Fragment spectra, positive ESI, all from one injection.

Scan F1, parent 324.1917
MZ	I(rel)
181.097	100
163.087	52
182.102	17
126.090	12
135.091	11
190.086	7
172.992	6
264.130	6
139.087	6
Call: Candidate ion formulas, none certain: C16H26N3O4+ (score 0.69, explains 67%). Top candidate: [M+H]+ of C16H25N3O4. If C16H26N3O4+: fragment formulas: 190.086 C11H12NO2+, 181.097 C9H13N2O2+, 163.087 C9H11N2O+, 139.087 C7H11N2O+, 135.091 C8H11N2+, 126.090 C7H12NO+. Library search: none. Eluted at 180 s.

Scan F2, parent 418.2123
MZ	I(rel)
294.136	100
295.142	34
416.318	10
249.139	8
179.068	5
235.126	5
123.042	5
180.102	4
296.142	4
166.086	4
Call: Candidate ion formulas, none certain: C25H28N3O3+ (score 0.35, explains 83%). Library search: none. Eluted at 242 s.

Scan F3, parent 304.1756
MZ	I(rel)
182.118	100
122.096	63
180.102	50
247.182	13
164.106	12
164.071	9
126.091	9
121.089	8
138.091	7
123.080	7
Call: Candidate ion formulas, none certain: C14H26NO6+ (score 0.51, explains 68%). If C14H26NO6+: fragment formulas: 182.118 C10H16NO2+, 164.106 C10H14NO+, 138.091 C8H12NO+, 126.091 C7H12NO+, 123.080 C8H11O+, 122.096 C8H12N+. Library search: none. Eluted at 269 s.

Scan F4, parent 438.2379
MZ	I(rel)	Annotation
130.065	100	C9H8N+
291.172	16
166.087	12
180.102	12	C10H14NO2+
251.118	11	C16H15N2O+ (C9H17NO3 lost)
126.092	9	C7H12NO+
311.137	9	C18H19N2O3+ (C7H13NO lost)
168.101	6	C9H14NO2+
237.107	6
131.067	6
Call: C25H32N3O4+; most likely C25H31N3O4 as [M+H]+. No structure assigned. Eluted at 273 s.

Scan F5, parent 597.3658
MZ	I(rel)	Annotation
470.264	100	C26H36N3O5+ (C7H13NO lost)
180.102	88	C10H14NO2+
595.349	71
345.181	55	C19H25N2O4+
305.186	41	C17H25N2O3+
471.267	32
430.271	26
346.184	15
166.087	13	C9H12NO2+
431.276	10
Call: Tentatively Stercobilinogen, CCC1C(=O)NC(Cc2[nH]c(Cc3[nH]c(CC4NC(=O)C(C)C4CC)c(C)c3CCC(=O)O)c(CCC(=O)O)c2C)C1C (C33H48N4O6, [M+H]+). Likely class: Tetrapyrroles and derivatives. Eluted at 295 s.
Chance of each structure for C33H48N4O6 [M+H]+: Stercobilinogen, CCC1C(=O)NC(Cc2[nH]c(Cc3[nH]c(CC4NC(=O)C(C)C4CC)c(C)c3CCC(=O)O)c(CCC(=O)O)c2C)C1C, p=0.70; none of these, p=0.30

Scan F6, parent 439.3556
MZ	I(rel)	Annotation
203.180	100
189.164	66	C14H21+
191.180	66	C14H23+
205.194	41	C15H25+
149.132	40	C11H17+
147.116	27	C11H15+
123.042	23
95.085	22	C7H11+
135.117	21	C10H15+
161.133	20	C12H17+
Call: The ion is C30H47O2+. Likely class: Prenol lipids. Eluted at 471 s.

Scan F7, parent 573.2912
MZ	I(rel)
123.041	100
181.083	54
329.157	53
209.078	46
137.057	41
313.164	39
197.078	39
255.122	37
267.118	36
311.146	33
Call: No formula scored well. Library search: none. Eluted at 715 s.

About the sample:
Organism or sample type: Homo sapiens
Acquired on: maXis
Preparation in this study: Fecal extracts analysed by C18 reversed-phase UHPLC with positive-mode LC-MS/MS on a Bruker maXis Impact.
Time: post supplementation
Material: feces
Treatment: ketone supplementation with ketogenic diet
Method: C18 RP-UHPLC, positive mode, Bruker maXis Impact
Data set: OSU - STAK - Human Fecal Samples - Ketone Supplementation
Accession: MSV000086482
